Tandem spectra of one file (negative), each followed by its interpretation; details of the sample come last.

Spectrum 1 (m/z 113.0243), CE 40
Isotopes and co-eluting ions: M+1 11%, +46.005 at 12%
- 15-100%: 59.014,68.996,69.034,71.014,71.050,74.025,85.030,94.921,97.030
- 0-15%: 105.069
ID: Likely formula C5H6O3 ([M-H]-, ion C5H5O3-). tR 8.2 min.

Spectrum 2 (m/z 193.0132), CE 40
- 15-100%: 59.014 [C2H3O2-],71.014,89.024
- 0-15%: 85.029,97.004 [C3HN2O2- (CH5ClN2O lost)],101.024,112.986,113.025,114.031 [C3H4N3O2- (CH2ClNO lost)],124.007,135.067,157.036 [C4H5N4O3- (HCl lost)],160.842,176.895
ID: Tentative composition C4H6ClN4O3-. tR 6.8 min.
Possible structures for C4H6N4O3 [M+Cl]- (probability): Allantoin, NC(=O)NC1N=C(O)N=C1O 0.26 | none of these 0.74

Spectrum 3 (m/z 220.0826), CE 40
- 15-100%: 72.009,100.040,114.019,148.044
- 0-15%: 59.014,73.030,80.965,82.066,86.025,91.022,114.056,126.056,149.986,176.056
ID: Tentative composition C8H14NO6-. Much of the strong signal is not assigned to this ion. The spectrum may be mixed. tR 7.2 min.

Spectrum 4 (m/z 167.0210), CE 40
- 15-100%: 124.015 [C4H2N3O2- (HNCO lost)],152.011,167.021 [C5H3N4O3- (precursor)]
- 0-15%: 59.014,69.009 [C2HN2O- (C3H2N2O2 lost)],96.020 [C3H2N3O- (C2HNO2 lost)],108.022,111.096,121.030,123.036,123.045,123.056,129.039,148.973
ID: Tentative composition C5H3N4O3-. This spectrum alone may not be enough to confirm it. tR 8.0 min.
Possible structures for C5H4N4O3 [M-H]- (probability): Uric acid, O=c1[nH]c(=O)c2[nH]c(O)nc2[nH]1 0.47 | 2,4-dihydro-1H-pyrazolo[4,3-d]pyrimidine-3,5,7-trione, O=c1[nH]c(=O)c2[nH][nH]c(=O)c2[nH]1 0.07 | 7-oxido-3,7-dihydropurin-7-ium-2,6-dione, O=c1[nH]c2c(c(=O)[nH]1)[NH+]([O-])C=N2 0.05 | 7-hydroxy-3,9-dihydropurine-2,8-dione, O=c1ncc2c([nH]1)[nH]c(=O)n2O 0.03 | none of these 0.38

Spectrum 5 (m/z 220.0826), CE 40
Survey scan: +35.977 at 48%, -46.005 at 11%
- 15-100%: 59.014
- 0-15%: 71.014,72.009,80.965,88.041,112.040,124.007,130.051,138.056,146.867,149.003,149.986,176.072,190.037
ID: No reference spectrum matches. Ranked ion formulas (unconfirmed): C8H14NO6- (score 0.89, explains 61%). Small ions: 59.014 C2H3O2-. tR 6.7 min.

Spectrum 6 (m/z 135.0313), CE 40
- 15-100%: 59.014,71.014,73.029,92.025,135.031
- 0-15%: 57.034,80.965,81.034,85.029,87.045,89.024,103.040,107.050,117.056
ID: Composition C5H3N4O-; not identified further. The spectrum may be mixed. tR 6.4 min.

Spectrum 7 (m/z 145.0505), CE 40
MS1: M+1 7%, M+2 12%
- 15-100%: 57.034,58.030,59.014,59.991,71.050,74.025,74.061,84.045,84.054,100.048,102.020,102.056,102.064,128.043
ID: Composition C6H9O4-; not identified further. Much of the strong signal is not assigned to this ion. tR 7.8 min.

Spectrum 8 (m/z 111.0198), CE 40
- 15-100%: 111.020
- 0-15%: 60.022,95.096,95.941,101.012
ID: Tentative composition C4H3N2O2-. tR 7.6 min.

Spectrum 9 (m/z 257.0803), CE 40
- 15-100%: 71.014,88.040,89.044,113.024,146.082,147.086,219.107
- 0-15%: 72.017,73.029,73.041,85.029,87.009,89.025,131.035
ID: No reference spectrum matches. No formula scored well. Small ions: 146.082 C6H12NO3-, 113.024 C5H5O3-, 89.025 C3H5O3-, 88.040 C3H6NO2-, 87.009 C3H3O3-, 85.029 C4H5O2-, 73.029 C3H5O2-, 71.014 C3H3O2-. Possible markers: 113.024 (hexuronic acid or hexose fragment). tR 7.4 min.

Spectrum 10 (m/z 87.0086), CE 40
- 15-100%: 87.009 [C3H3O3- (precursor)]
- 0-15%: 59.014 [C2H3O2- (CO lost)],62.904,77.486
ID: Likely formula C3H4O3 ([M-H]-, ion C3H3O3-). This scan alone may not settle the call. tR 7.6 min.
Possible structures for C3H4O3 [M-H]- (probability): Pyruvic acid, CC(=O)C(=O)O 0.37 | 3-Oxopropanoic acid, O=CCC(=O)O 0.08 | 3-hydroxy-3-methyloxiran-2-one, CC1(O)OC1=O 0.04 | hydroxypyruvaldehyde, O=CC(=O)CO 0.04 | none of these 0.47

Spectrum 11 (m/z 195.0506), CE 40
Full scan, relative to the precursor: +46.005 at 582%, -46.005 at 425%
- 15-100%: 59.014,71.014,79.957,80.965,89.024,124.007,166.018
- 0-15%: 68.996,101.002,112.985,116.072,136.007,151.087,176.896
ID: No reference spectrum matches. No formula scored well. Small ions: 116.072 C5H10NO2-, 89.024 C3H5O3-, 71.014 C3H3O2-, 59.014 C2H3O2-. Possible markers: 89.024 (lactate). tR 7.6 min.

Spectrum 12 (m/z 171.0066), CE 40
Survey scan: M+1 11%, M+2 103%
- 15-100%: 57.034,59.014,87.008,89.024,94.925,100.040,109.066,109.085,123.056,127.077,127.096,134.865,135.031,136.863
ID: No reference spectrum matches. No formula scored well. Small ions: 135.031 C5H3N4O-, 89.024 C3H5O3-, 59.014 C2H3O2-, 57.034 C3H5O-. Possible markers: 89.024 (lactate). tR 6.6 min.

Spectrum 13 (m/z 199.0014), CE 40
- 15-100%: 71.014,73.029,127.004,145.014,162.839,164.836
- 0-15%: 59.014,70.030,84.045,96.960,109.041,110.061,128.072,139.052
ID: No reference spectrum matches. Ranked ion formulas (unconfirmed): C5H8ClO6- (score 0.19, explains 46%). Small ions: 127.004 C5H3O4-, 73.029 C3H5O2-, 71.014 C3H3O2-, 70.030 C3H4NO-, 59.014 C2H3O2-. The spectrum may be mixed. tR 6.7 min.

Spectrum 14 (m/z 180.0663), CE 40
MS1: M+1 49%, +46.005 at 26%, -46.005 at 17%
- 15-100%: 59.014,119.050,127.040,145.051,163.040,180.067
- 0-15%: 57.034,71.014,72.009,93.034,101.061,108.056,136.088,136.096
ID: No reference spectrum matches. No formula scored well. Mass differences fit NH3 to 163.040. Small ions: 127.040 C6H7O3-, 108.056 C5H6N3-, 101.061 C5H9O2-, 93.034 C6H5O-, 72.009 C2H2NO2-, 59.014 C2H3O2-, 57.034 C3H5O-. tR 7.2 min.

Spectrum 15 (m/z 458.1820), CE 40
- 15-100%: 239.071 [C15H11O3-]
- 0-15%: 79.957,80.965,88.040 [C3H6NO2-],106.981,124.007,125.001,130.087 [C6H12NO2-],146.082,199.038,218.103
ID: Tentative composition C24H28NO8-. tR 7.6 min.

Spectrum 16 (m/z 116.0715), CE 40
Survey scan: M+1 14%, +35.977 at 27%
- 15-100%: 59.014 [C2H3O2- (C3H7N lost)],72.009 [C2H2NO2- (C3H8 lost)],72.993,74.025 [C2H4NO2- (C3H6 lost)],75.009
- 0-15%: 51.064,52.912,73.029 [C3H5O2- (C2H5N lost)],76.970,86.025,88.040,111.909
ID: Tentative composition C5H10NO2-. tR 7.7 min.

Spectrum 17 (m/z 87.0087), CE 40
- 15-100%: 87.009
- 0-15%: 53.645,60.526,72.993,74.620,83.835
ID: Composition C3H3O3-; not identified further. This scan alone may not settle the call. tR 8.3 min.

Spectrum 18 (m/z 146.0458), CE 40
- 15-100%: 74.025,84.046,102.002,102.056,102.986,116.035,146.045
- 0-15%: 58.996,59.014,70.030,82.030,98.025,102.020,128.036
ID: Composition C5H8NO4-; not identified further. The spectrum may be mixed. tR 7.0 min.

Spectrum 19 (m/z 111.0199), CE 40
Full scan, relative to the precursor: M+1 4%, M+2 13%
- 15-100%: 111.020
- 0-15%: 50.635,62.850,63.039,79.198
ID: Composition C4H3N2O2-; not identified further. This scan alone may not settle the call. tR 7.2 min.

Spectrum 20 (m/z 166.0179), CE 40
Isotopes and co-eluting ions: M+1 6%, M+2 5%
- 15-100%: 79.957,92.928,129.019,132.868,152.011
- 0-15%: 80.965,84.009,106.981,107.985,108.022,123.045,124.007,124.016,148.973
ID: Tentative composition C4H8NO4S-. This spectrum alone may not be enough to confirm it. Much of the strong signal is not assigned to this ion. tR 6.7 min.

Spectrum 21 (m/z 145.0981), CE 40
- 15-100%: 57.034 [C3H5O- (C3H8N2O lost)],59.014 [C2H3O2- (C4H10N2 lost)],71.014 [C3H3O2- (C3H10N2 lost)],83.050 [C5H7O- (CH6N2O lost)],99.045 [C5H7O2- (CH6N2 lost)],101.061 [C5H9O2- (CH4N2 lost)],127.040,145.098 [C6H13N2O2- (precursor)]
- 0-15%: 71.050 [C4H7O- (C2H6N2O lost)],73.029 [C3H5O2- (C3H8N2 lost)],74.025 [C2H4NO2- (C4H9N lost)],83.070,84.045 [C4H6NO- (C2H7NO lost)],85.029 [C4H5O2- (C2H8N2 lost)]
ID: Composition C6H13N2O2-; not identified further. The spectrum may be mixed. tR 8.6 min.

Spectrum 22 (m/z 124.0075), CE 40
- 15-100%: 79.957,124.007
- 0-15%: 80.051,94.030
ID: Likely Taurine, NCCS(=O)(=O)O or a close isomer (C2H7NO3S, [M-H]-). The spectrum may be mixed. tR 7.7 min.
Possible structures for C2H7NO3S [M-H]- (probability): Taurine, NCCS(=O)(=O)O 0.43 | dimethylsulfamic acid, CN(C)S(=O)(=O)O 0.04 | none of these 0.53

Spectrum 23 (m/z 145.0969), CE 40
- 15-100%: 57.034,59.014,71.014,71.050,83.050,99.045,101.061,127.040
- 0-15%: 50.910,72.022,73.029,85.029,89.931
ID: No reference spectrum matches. No formula scored well. Small ions: 101.061 C5H9O2-, 99.045 C5H7O2-, 85.029 C4H5O2-, 83.050 C5H7O-, 73.029 C3H5O2-, 71.050 C4H7O-, 71.014 C3H3O2-, 59.014 C2H3O2-, 57.034 C3H5O-. The spectrum may be mixed. tR 7.3 min.

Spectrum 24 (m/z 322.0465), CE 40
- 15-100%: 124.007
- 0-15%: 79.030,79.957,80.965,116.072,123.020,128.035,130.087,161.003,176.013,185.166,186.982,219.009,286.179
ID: Reads as calcium adduct ion (CaC9H16NO9-). tR 7.0 min.

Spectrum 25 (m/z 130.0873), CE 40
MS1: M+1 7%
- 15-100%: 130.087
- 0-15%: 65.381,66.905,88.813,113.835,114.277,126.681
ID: Composition C6H12NO2-; not identified further. This scan alone may not settle the call. tR 7.7 min.

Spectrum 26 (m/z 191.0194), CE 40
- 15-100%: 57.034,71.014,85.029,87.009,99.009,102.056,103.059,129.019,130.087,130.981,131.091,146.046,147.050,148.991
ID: Composition C6H7O7-; not identified further. This scan alone may not settle the call. Much of the strong signal is not assigned to this ion. tR 7.4 min.

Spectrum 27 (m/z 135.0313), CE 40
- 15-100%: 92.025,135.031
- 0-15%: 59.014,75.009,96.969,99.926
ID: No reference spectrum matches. Ranked ion formulas (unconfirmed): C5H3N4O- (score 0.47, explains 42%). Mass differences fit HNCO to 92.025. Small ions: 92.025 C4H2N3-, 75.009 C2H3O3-, 59.014 C2H3O2-. The spectrum may be mixed. tR 7.2 min.

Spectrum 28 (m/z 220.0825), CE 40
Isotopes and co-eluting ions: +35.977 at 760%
- 15-100%: 59.014 [C2H3O2-],72.009 [C2H2NO2-],84.045 [C4H6NO-],89.024 [C3H5O3-],100.040 [C4H6NO2-],101.005,116.035 [C4H6NO3-],131.016,132.019,140.083,146.046 [C5H8NO4- (C3H6O2 lost)]
- 0-15%: 66.035 [C4H4N-],72.993 [C2HO3-],88.040 [C3H6NO2-]
ID: Tentative composition C8H14NO6-. tR 8.0 min.

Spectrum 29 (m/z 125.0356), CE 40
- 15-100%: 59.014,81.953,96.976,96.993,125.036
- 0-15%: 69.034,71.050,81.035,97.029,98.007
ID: Tentative composition C5H5N2O2-. This spectrum alone may not be enough to confirm it. The spectrum may be mixed. tR 6.2 min.

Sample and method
Species named by the depositors: Homo sapiens
Acquired on: Thermo Q Exactive Plus Orbitrap
This injection: material: Brain; chromatography: HILIC; Water''s Xbridge amide (100 x 3mm, 3.5 um)
Dataset: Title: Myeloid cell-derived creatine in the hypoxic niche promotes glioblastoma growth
